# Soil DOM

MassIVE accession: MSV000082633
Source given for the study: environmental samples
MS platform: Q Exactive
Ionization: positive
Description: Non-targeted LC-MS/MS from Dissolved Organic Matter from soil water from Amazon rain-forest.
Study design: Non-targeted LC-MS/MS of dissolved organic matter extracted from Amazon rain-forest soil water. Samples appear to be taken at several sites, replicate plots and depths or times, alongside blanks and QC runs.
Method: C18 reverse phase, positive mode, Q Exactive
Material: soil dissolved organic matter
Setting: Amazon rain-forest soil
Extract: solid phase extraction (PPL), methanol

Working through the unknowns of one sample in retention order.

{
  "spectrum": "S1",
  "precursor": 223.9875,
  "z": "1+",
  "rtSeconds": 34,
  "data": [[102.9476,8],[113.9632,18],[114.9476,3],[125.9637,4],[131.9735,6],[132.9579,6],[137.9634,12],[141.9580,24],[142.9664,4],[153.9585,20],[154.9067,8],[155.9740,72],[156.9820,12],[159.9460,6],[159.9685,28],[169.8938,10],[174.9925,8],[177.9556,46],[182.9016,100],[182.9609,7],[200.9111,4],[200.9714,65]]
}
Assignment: Reads as inorganic or metal-containing ion.

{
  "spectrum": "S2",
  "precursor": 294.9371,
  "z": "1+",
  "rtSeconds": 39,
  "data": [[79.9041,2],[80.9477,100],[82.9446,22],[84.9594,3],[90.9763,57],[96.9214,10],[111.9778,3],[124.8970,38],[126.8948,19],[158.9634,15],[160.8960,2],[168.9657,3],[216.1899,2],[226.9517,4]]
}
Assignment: Reads as inorganic or metal-containing ion.

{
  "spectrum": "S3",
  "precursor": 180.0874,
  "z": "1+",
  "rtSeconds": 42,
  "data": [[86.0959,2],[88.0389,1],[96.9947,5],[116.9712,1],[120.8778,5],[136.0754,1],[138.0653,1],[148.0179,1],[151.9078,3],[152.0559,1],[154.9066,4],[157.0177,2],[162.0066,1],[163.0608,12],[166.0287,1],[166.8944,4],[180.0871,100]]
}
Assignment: Mass differences fit NH3 to 163.0608. By mass alone: 138.0653 C6H8N3O+, 136.0754 C8H10NO+, 88.0389 C3H6NO2+, 86.0959 C5H12N+. Commonly read as 86.0959 (leucine or isoleucine immonium), though other structures fit.

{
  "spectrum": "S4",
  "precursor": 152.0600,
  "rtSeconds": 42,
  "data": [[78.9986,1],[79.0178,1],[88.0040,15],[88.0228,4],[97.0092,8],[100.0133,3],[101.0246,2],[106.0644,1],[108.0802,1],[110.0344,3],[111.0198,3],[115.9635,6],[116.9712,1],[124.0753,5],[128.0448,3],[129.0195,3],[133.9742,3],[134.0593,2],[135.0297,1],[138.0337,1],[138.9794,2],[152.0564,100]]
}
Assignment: By mass alone: 79.0178 C5H3O+.

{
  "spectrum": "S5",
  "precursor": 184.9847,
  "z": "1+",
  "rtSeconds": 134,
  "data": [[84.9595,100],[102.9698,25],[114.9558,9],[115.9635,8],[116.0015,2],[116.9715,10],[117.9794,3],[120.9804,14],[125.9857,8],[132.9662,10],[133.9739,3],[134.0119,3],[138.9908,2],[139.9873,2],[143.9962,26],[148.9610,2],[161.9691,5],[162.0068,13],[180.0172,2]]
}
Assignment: Reads as inorganic or metal-containing ion.

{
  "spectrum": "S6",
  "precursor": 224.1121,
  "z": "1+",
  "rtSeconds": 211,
  "data": [[90.9474,2],[102.9477,2],[113.9632,9],[117.0541,100,"C5H9O3+"],[131.9738,4],[132.9581,2],[135.0645,8,"C5H11O4+ (C3H7NO2 lost)"],[137.9637,4],[141.9581,11],[142.9666,1],[153.9585,5],[155.9741,21],[156.9820,4],[159.9468,2],[159.9685,11],[174.9927,2],[177.9558,13],[182.9613,2],[200.9715,18],[207.0857,8,"C8H15O6+ (NH3 lost)"]]
}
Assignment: Ion formula probably C8H18NO6+.

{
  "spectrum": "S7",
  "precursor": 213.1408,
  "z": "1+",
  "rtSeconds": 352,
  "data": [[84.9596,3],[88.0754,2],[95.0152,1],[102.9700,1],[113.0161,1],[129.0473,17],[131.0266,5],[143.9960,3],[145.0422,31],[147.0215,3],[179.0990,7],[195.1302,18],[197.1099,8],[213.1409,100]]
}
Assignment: Mass differences fit H2O to 195.1302.

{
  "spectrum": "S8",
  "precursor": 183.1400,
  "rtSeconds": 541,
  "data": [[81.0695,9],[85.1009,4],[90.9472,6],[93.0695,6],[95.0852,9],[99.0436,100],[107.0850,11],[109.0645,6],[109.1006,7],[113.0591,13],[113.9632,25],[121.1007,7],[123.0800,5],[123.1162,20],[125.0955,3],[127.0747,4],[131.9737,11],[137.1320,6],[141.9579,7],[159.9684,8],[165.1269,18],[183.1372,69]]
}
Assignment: Unassigned.

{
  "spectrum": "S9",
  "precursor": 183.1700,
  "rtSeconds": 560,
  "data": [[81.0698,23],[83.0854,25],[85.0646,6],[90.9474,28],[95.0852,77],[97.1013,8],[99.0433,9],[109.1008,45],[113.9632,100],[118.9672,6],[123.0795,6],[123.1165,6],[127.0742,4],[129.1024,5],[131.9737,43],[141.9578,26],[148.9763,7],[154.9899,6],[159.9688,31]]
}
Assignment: Not annotated.

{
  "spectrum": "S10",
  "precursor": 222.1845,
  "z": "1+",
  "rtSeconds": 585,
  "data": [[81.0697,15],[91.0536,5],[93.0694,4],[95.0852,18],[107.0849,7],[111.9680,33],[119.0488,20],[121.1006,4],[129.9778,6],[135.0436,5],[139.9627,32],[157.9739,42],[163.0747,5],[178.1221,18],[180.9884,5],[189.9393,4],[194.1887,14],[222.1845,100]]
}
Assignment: Ion formula probably C14H24NO+. Possibly formed in the source.

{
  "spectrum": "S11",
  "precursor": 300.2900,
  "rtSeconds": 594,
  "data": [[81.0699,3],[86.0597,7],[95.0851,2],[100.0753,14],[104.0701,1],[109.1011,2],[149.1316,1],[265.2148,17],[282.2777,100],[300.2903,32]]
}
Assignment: By mass alone: 100.0753 C5H10NO+, 86.0597 C4H8NO+.

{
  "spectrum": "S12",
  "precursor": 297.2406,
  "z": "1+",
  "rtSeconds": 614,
  "data": [[81.0699,26,"C6H9+"],[95.0488,35,"C6H7O+"],[95.0851,37,"C7H11+"],[107.0850,16,"C8H11+"],[109.1007,51,"C8H13+"],[121.1004,21,"C9H13+"],[123.1159,15,"C9H15+"],[135.1160,14,"C10H15+"],[137.0953,21,"C9H13O+"],[137.1319,7,"C10H17+"],[139.1110,7,"C9H15O+"],[147.1161,6,"C11H15+"],[149.1316,16,"C11H17+"],[156.1375,15],[161.1320,6,"C12H17+"],[185.0718,15],[203.1789,7,"C15H23+ (C3H10O3 lost)"],[221.1901,11,"C15H25O+ (C3H8O2 lost)"],[233.2244,7],[241.1347,56],[243.2107,7,"C18H27+ (3 H2O lost)"],[279.2297,100]]
}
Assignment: The ion is C18H33O3+.

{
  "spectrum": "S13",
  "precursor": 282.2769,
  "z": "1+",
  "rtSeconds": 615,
  "data": [[81.0697,30,"C6H9+"],[83.0853,40,"C6H11+"],[86.0601,6,"C4H8NO+"],[95.0852,36,"C7H11+"],[97.0645,6,"C6H9O+"],[97.1008,48,"C7H13+"],[100.0753,9,"C5H10NO+"],[107.0849,12,"C8H11+"],[109.1006,10,"C8H13+"],[111.0799,13,"C7H11O+"],[111.1165,12,"C8H15+"],[114.0909,12,"C6H12NO+"],[121.1005,25,"C9H13+"],[123.1164,6,"C9H15+"],[135.1162,23,"C10H15+"],[139.1116,6,"C9H15O+"],[149.1323,13,"C11H17+"],[163.1484,11],[247.2408,50,"C18H31+ (H2O + NH3 lost)"],[264.1429,7],[265.2504,32],[282.2768,100,"precursor"]]
}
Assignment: A weak lead: FA 18:1 amide, C18H35NO, [M+H]+.

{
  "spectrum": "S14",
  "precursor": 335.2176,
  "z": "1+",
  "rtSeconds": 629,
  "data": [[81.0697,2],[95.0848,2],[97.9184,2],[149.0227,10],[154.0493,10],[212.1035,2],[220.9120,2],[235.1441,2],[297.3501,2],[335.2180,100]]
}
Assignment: The ion is C18H32NaO4+. This ion alone may not settle the call.

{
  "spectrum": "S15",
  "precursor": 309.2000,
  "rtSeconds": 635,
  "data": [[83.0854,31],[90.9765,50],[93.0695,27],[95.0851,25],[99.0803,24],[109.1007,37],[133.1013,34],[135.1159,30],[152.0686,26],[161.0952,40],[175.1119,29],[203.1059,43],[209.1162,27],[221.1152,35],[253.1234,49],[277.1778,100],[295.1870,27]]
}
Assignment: By mass alone: 161.0952 C11H13O+, 135.1159 C10H15+, 109.1007 C8H13+, 99.0803 C6H11O+, 95.0851 C7H11+, 93.0695 C7H9+, 83.0854 C6H11+.

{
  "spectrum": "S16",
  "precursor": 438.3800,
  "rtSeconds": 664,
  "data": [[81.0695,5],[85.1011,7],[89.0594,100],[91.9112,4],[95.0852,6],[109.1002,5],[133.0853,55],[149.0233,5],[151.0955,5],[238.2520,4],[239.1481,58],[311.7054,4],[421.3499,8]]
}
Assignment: By mass alone: 133.0853 C6H13O3+, 95.0852 C7H11+, 89.0594 C4H9O2+, 85.1011 C6H13+. Commonly read as 133.0853 (polyethylene glycol unit), 89.0594 (polyethylene glycol unit), though other structures fit.

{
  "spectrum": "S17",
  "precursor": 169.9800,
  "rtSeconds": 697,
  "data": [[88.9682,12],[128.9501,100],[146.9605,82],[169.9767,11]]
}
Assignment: Reads as inorganic or metal-containing ion.

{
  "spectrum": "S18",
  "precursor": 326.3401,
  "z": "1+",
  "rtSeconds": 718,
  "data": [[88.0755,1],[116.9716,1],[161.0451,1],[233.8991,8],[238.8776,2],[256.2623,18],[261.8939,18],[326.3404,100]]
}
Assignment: Ion formula probably C21H44NO+.
